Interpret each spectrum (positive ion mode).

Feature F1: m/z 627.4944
57.0340;17(C3H5O+) 60.0449;26(C2H6NO+) 69.0704;17(C5H9+) 81.0700;25(C6H9+) 83.0857;22(C6H11+) 95.0855;23(C7H11+) 97.1014;25(C7H13+) 106.0499;72(C3H8NO3+) 121.1013;17 145.0609;100(C5H9N2O3+) 223.2055;27(C15H27O+) 237.2216;69(C16H29O+) 266.2468;22(C17H32NO+) 280.2267;17(C17H30NO2+) 294.2419;51(C18H32NO2+) 312.2522;15(C18H34NO3+) 381.2750;33(C21H37N2O4+) 399.2845;20(C21H39N2O5+)
ID: C35H67N2O7+; most likely C35H66N2O7 as [M+H]+. No structure assigned. Likely class: Carboxylic acids and derivatives. RT 389 s.
Ranked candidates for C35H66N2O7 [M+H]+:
NAGlySer 14:0/16:0, CCCCCCCCCCCCCC(=O)OC(CCCCCCCC)CCCCCCC(=O)NCC(=O)NC(CO)C(=O)O 9%
CC(C)CCCCCCCCCCC(=O)OC(CCCCCCCCCCC(C)C)CC(=O)NCC(=O)NC(CO)C(=O)O (in silico) 5%
CCCCCCCCCCCCCC(=O)OC(CCCCCCCCCCCCC)CC(=O)NCC(=O)NC(CO)C(=O)O (in silico) 3%
none of these 83%

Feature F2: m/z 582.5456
60.0448;17 67.0546;10(C5H7+) 81.0700;18(C6H9+) 83.0856;9(C6H11+) 95.0855;23(C7H11+) 97.1012;9(C7H13+) 109.1012;10(C8H13+) 252.2685;15(C17H34N+) 256.2632;50(C16H34NO+) 264.2682;70(C18H34N+) 266.2838;41(C18H36N+) 270.2788;14(C17H36NO+) 282.2785;10(C18H36NO+) 284.2943;41(C18H38NO+) 504.5136;10(C34H66NO+) 522.5242;100(C34H68NO2+) 523.5287;11 564.5350;29(C36H70NO3+)
ID: Composition C36H72NO4+; not identified further. This scan alone may not settle the call. RT 389 s.

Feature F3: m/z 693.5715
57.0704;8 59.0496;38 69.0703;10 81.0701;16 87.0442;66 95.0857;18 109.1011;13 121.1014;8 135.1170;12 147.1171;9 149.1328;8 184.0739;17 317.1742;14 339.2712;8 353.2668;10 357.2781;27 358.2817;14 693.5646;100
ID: Fragments with one fitting formula: 149.1328 C11H17+, 147.1171 C11H15+, 109.1011 C8H13+, 95.0857 C7H11+, 87.0442 C4H7O2+, 81.0701 C6H9+, 69.0703 C5H9+, 59.0496 C3H7O+, 57.0704 C4H9+. No confident formula. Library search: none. RT 392 s.

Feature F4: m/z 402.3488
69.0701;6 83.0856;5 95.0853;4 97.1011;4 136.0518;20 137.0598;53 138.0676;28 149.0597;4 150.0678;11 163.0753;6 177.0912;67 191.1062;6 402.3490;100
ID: Fragments with one fitting formula: 97.1011 C7H13+, 95.0853 C7H11+, 83.0856 C6H11+, 69.0701 C5H9+. Formula candidates: C23H49NO2P+ (98% of fragment height). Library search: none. RT 396 s.

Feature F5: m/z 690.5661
57.0703;11(C4H9+) 67.0547;10(C5H7+) 69.0702;10(C5H9+) 71.0859;9(C5H11+) 81.0701;23(C6H9+) 83.0857;14(C6H11+) 95.0855;21(C7H11+) 97.1012;12(C7H13+) 107.0855;10(C8H11+) 109.1014;16(C8H13+) 121.1013;10 135.1166;10 149.1325;11(C11H17+) 263.2361;12(C18H31O+) 299.2575;100(C18H35O3+) 313.2720;13(C19H37O3+) 314.2762;12 357.2791;85(C24H37O2+)
ID: C42H76NO6+; most likely C42H72O6 as [M+NH4]+. No structure assigned. RT 383 s.

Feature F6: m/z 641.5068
60.0448;26(C2H6NO+) 81.0701;24(C6H9+) 83.0857;20(C6H11+) 95.0856;23(C7H11+) 97.1012;24(C7H13+) 106.0499;72(C3H8NO3+) 109.1012;15(C8H13+) 116.0341;14(C4H6NO3+) 121.1014;14 135.1169;15 145.0608;100(C5H9N2O3+) 219.2114;15(C16H27+) 237.2213;33(C16H29O+) 266.2471;41(C17H32NO+) 294.2422;56(C18H32NO2+) 308.2578;19(C19H34NO2+) 381.2754;29(C21H37N2O4+) 399.2848;21(C21H39N2O5+)
ID: C36H69N2O7+; most likely C36H68N2O7 as [M+H]+. No structure assigned. Likely class: Carboxylic acids and derivatives. RT 399 s.
Ranked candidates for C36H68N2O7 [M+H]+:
CC(C)CCCCCCCCCCCC(=O)OC(CCCCCCCCCCC(C)C)CC(=O)NCC(=O)NC(CO)C(=O)O 10%
Topostin D (D640), CCCCCCCCCCCCCC(CC(=O)NCC(=O)NC(CO)C(=O)O)OC(=O)CCCCCCCCCCCC(C)C 8%
none of these 82%

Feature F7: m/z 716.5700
81.0700;8(C6H9+) 95.0855;7(C7H11+) 109.1008;5(C8H13+) 121.1012;4 184.0733;11(C9H12O4+•) 252.2684;18(C17H34N+) 264.2683;100(C18H34N+) 265.2732;5 282.2775;6(C18H36NO+) 518.4938;14(C34H64NO2+) 536.5023;9(C34H66NO3+)
ID: Probably HexCer 34:1;O3, C40H77NO9, as [M+H]+. RT 394 s.

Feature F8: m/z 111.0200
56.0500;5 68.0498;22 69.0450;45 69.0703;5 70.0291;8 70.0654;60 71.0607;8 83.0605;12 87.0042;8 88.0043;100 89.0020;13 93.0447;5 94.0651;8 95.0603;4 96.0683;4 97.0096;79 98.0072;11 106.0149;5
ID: No confident formula. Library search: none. RT 404 s.

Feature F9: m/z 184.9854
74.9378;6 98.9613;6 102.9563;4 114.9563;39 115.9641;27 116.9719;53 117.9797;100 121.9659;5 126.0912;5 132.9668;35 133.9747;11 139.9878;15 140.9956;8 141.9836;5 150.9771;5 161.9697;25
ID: Likely inorganic or metal-containing ion. RT 391 s.

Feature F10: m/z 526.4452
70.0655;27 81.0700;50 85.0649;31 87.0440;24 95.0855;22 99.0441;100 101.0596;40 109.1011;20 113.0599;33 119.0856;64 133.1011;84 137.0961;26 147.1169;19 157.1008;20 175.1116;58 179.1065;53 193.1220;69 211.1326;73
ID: Formula candidates: C31H60NO5+ (100% of fragment height). If C31H60NO5+: assigned ions: 211.1326 C12H19O3+, 193.1220 C12H17O2+, 179.1065 C11H15O2+, 175.1116 C12H15O+, 157.1008 C12H13+, 147.1169 C11H15+, 137.0961 C9H13O+, 119.0856 C9H11+, 113.0599 C6H9O2+, 109.1011 C8H13+, 101.0596 C5H9O2+, 99.0441 C5H7O2+, 95.0855 C7H11+, 87.0440 C4H7O2+, 85.0649 C5H9O+, 81.0700 C6H9+. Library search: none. RT 387 s.

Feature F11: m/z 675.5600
81.0701;14(C6H9+) 95.0855;17(C7H11+) 107.0855;8(C8H11+) 109.1013;13(C8H13+) 121.1011;10 135.1166;14 147.1167;10(C11H15+) 149.1324;13(C11H17+) 161.1326;11(C12H17+) 215.1794;11(C16H23+) 247.1696;8(C16H23O2+) 261.1848;9(C17H25O2+) 265.2521;9(C18H33O+) 283.2625;11(C18H35O2+) 321.2573;9(C24H33+) 339.2686;18(C24H35O+) 357.2788;100(C24H37O2+) 358.2823;9
ID: C42H75O6+; most likely C42H74O6 as [M+H]+. No structure assigned. This scan alone may not settle the call. RT 396 s.
Ranked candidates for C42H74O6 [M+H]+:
CCCCCCC(O)CCCCCCCCCCC(=O)OC1CCC2(C)C(CCC3C2CC(O)C2(C)C(C(C)CCC(=O)O)CCC32)C1 (in silico) 6%
CCCCCCC(O)CCCCCCCCCCC(=O)OC1CCC2(C)C(C1)CC(O)C1C2CCC2(C)C(C(C)CCC(=O)O)CCC12 (in silico) 4%
none of these 90%

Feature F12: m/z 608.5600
60.0448;9(C2H6NO+) 67.0545;14(C5H7+) 69.0702;14(C5H9+) 81.0701;22(C6H9+) 83.0856;10(C6H11+) 93.0701;8(C7H9+) 95.0855;22(C7H11+) 97.1011;10(C7H13+) 107.0856;8(C8H11+) 109.1012;17(C8H13+) 121.1012;10 135.1168;10 250.2523;12(C17H32N+) 262.2527;100(C18H32N+) 266.2834;11(C18H36N+) 280.2626;10(C18H34NO+) 284.2949;11(C18H38NO+) 548.5410;21(C36H70NO2+)
ID: A weak lead: Cer 38:2;O3, C38H73NO4, [M+H]+. RT 398 s.

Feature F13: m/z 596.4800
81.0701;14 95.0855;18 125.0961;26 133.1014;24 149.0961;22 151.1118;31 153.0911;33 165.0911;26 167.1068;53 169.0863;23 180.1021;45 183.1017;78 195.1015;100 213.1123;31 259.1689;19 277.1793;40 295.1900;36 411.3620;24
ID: Fragments with one fitting formula: 95.0855 C7H11+, 81.0701 C6H9+. Formula candidates: C35H67NO4P+ (100% of fragment height). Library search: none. RT 390 s.

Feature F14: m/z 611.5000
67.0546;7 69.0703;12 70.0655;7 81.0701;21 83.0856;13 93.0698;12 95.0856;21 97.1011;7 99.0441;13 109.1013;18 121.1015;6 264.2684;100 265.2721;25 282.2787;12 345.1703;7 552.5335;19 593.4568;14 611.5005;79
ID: Ion formula probably C38H68NaO4+. Another ion of the same compound would help confirm this. RT 400 s.

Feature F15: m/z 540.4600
60.0448;31(C2H6NO+) 81.0701;20(C6H9+) 83.0856;18(C6H11+) 85.0649;33(C5H9O+) 95.0856;21(C7H11+) 99.0441;100(C5H7O2+) 101.0598;41(C5H9O2+) 113.0597;37(C6H9O2+) 133.1012;47 147.1169;18(C11H15+) 175.1118;56(C12H15O+) 193.1223;70(C12H17O2+) 211.1329;77(C12H19O3+) 256.2632;29(C16H34NO+) 266.2839;38(C18H36N+) 284.2943;90(C18H38NO+) 302.3049;40(C18H40NO2+) 522.5252;44
ID: C32H62NO5+; most likely C32H61NO5 as [M+H]+. No structure assigned. This scan alone may not settle the call. RT 398 s.
Ranked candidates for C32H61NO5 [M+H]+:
CC(C)CCCCCCCCCCCC(=O)OC(CCCCCCCCCC(C)C)CC(=O)NCC(=O)O 26%
2-(8-pentadecanoyloxypentadecanoylamino)acetic acid, CCCCCCCCCCCCCCC(=O)OC(CCCCCCC)CCCCCCC(=O)NCC(=O)O 5%
CC(C)CCCCCCCCCCC(=O)OC(CCCCCCCCCCC(C)C)CC(=O)NCC(=O)O 3%
none of these 66%

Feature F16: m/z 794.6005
59.0496;29(C3H7O+) 81.0699;6(C6H9+) 86.0965;11(C5H12N+) 87.0441;26(C4H7O2+) 95.0854;5(C7H11+) 115.0754;6(C6H11O2+) 117.0910;6(C6H13O2+) 124.9997;6(C2H6O4P+) 184.0733;100(C5H15NO4P+) 335.2583;4(C21H35O3+)
ID: Ion formula probably C46H85NO7P+. RT 386 s.

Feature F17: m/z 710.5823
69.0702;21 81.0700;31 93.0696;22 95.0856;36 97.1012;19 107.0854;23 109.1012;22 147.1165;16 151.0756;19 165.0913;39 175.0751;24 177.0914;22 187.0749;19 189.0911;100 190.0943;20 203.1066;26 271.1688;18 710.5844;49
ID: Fragments with one fitting formula: 147.1165 C11H15+, 109.1012 C8H13+, 107.0854 C8H11+, 97.1012 C7H13+, 95.0856 C7H11+, 93.0696 C7H9+, 81.0700 C6H9+, 69.0702 C5H9+. No confident formula. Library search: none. RT 388 s.

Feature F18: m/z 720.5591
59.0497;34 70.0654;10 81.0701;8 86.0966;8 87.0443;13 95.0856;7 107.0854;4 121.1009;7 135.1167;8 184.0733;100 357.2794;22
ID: Fragments with one fitting formula: 95.0856 C7H11+, 87.0443 C4H7O2+, 86.0966 C5H12N+, 81.0701 C6H9+, 70.0654 C4H8N+, 59.0497 C3H7O+. No confident formula. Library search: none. RT 400 s.

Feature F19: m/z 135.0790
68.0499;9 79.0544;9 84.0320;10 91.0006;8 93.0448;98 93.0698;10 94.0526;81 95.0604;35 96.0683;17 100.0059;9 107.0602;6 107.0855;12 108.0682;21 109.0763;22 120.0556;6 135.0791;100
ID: Losses from the precursor: HCN to 108.0682. Fragments with one fitting formula: 107.0855 C8H11+, 107.0602 C6H7N2+, 95.0604 C5H7N2+, 93.0698 C7H9+, 93.0448 C5H5N2+, 79.0544 C6H7+, 68.0499 C4H6N+. No confident formula. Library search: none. RT 398 s.

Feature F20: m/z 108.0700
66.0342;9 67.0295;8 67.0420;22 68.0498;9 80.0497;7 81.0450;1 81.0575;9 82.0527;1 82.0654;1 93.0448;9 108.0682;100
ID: Fragments with one fitting formula: 93.0448 C5H5N2+, 81.0450 C4H5N2+, 80.0497 C5H6N+, 68.0498 C4H6N+, 67.0295 C3H3N2+, 66.0342 C4H4N+. No confident formula. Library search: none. RT 398 s.

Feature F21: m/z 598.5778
57.0704;21(C4H9+) 60.0449;31(C2H6NO+) 69.0703;16(C5H9+) 71.0859;16(C5H11+) 73.0287;36(C3H5O2+) 81.0701;31(C6H9+) 83.0857;19(C6H11+) 89.0597;22 95.0856;35(C7H11+) 97.1014;15(C7H13+) 109.1013;18(C8H13+) 133.0858;14 294.3150;25(C20H40N+) 298.3099;17(C19H40NO+) 312.3251;35(C20H42NO+) 411.3630;36 562.5571;23(C37H72NO2+) 580.5662;100(C37H74NO3+)
ID: C37H76NO4+; most likely C37H75NO4 as [M+H]+. No structure assigned. This scan alone may not settle the call. RT 399 s.

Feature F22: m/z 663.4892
57.0703;2(C4H9+) 59.0496;20(C3H7O+) 67.0545;2(C5H7+) 87.0441;7(C4H7O2+) 93.0701;2(C7H9+) 95.0854;6(C7H11+) 105.0697;3(C8H9+) 109.1008;5(C8H13+) 117.0910;5(C6H13O2+) 128.0317;15(C3H7NNaO3+) 267.1207;2(C12H20NaO5+) 334.2354;5(C18H33NNaO3+) 421.2661;11(C21H38N2NaO5+) 435.2832;3(C22H40N2NaO5+) 495.2677;2 576.4611;15 645.4777;6(C36H66N2NaO6+) 663.4913;100(C36H68N2NaO7+ precursor)
ID: Tentatively Topostin D (D640), CCCCCCCCCCCCCC(CC(=O)NCC(=O)NC(CO)C(=O)O)OC(=O)CCCCCCCCCCCC(C)C or a related isomer (C36H68N2O7, [M+Na]+). RT 399 s.
Ranked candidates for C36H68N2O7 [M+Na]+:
CC(C)CCCCCCCCCCCC(=O)OC(CCCCCCCCCCC(C)C)CC(=O)NCC(=O)NC(CO)C(=O)O 19%
CC(C)CCCCCCCCCCCC(CC(=O)NCC(=O)NC(CO)C(=O)O)OC(=O)CCCCCCCCCCC(C)C (in silico) 4%
Topostin D (D640), CCCCCCCCCCCCCC(CC(=O)NCC(=O)NC(CO)C(=O)O)OC(=O)CCCCCCCCCCCC(C)C 4%
NAGlySer 15:0/16:0, CCCCCCCCCCCCCCC(=O)OC(CCCCCCCC)CCCCCCC(=O)NCC(=O)NC(CO)C(=O)O 4%
none of these 69%

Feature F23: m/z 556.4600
57.0703;5(C4H9+) 59.0496;16(C3H7O+) 71.0858;5(C5H11+) 73.0287;6(C3H5O2+) 81.0700;21(C6H9+) 87.0442;100(C4H7O2+) 99.0440;4(C5H7O2+) 101.0598;7(C5H9O2+) 129.0544;5(C6H9O3+) 149.0962;8(C10H13O+) 163.1116;8(C11H15O+) 167.1066;23(C10H15O2+) 191.1064;13(C12H15O2+) 209.1173;37(C12H17O3+) 227.1292;6(C12H19O4+) 521.4211;5(C32H57O5+)
ID: C32H62NO6+; most likely C32H58O6 as [M+NH4]+. No structure assigned. RT 382 s.

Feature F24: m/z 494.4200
55.0548;20(C4H7+) 71.0494;8(C4H7O+) 79.0544;14(C6H7+) 83.0493;10(C5H7O+) 93.0697;11(C7H9+) 99.0441;100(C5H7O2+) 101.0598;17(C5H9O2+) 105.0698;31(C8H9+) 119.0854;17(C9H11+) 133.1011;82 142.0777;7 147.1168;22(C11H15+) 157.1013;22(C12H13+) 175.1119;50(C12H15O+) 193.1224;55(C12H17O2+)
ID: C30H56NO4+; most likely C30H52O4 as [M+NH4]+. No structure assigned. RT 389 s.

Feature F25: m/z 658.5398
60.0448;25(C2H6NO+) 81.0701;19(C6H9+) 83.0857;18(C6H11+) 95.0855;20(C7H11+) 97.1014;18(C7H13+) 106.0499;81(C3H8NO3+) 135.1169;15 145.0608;98(C5H9N2O3+) 145.1011;15(C11H13+) 237.2214;100(C16H29O+) 266.2477;35(C17H32NO+) 294.2421;96(C18H32NO2+) 309.2561;20(C23H33+) 312.2523;23(C18H34NO3+) 355.2634;19(C24H35O2+) 381.2751;39 399.2855;30(C21H39N2O5+) 658.5480;20
ID: Tentatively CCCCCCCCCCCCCCCCCCC(=O)OC(CCCCC)CCCCCC(=O)NCC(=O)NC(CO)C(=O)O or a related isomer (C36H68N2O7, [M+NH4]+). RT 402 s.

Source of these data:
Species: Homo sapiens
Acquired on: Q Exactive
Extract: ethanol-water (9:1)
Clinical group: healthy
Material: feces
Method: C18 positive ESI, Q Exactive
Study: Amerindians UrbanizationGradient
